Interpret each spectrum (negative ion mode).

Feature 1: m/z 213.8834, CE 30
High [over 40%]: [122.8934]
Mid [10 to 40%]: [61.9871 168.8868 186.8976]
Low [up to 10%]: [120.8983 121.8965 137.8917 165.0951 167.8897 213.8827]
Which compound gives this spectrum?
Likely inorganic or metal-containing ion. It comes off at 5.2 min.

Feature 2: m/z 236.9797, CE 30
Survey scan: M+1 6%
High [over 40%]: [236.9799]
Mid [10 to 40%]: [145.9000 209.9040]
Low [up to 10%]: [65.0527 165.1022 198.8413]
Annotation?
Likely inorganic or metal-containing ion. It comes off at 5.1 min.

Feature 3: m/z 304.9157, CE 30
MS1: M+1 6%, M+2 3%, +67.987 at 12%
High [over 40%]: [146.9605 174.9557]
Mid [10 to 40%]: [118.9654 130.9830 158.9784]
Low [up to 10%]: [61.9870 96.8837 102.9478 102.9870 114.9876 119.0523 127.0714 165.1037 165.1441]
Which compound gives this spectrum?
Likely inorganic or metal-containing ion. It comes off at 5.1 min.

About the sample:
Species: Homo sapiens
Mass spectrometer: Thermo Q Exactive Orbitrap
Material: cultured cells
Treatment: normoxia (control)
Strain: 5637 bladder cancer cell line
Method: negative mode, reversed phase
Time: 24 h
Run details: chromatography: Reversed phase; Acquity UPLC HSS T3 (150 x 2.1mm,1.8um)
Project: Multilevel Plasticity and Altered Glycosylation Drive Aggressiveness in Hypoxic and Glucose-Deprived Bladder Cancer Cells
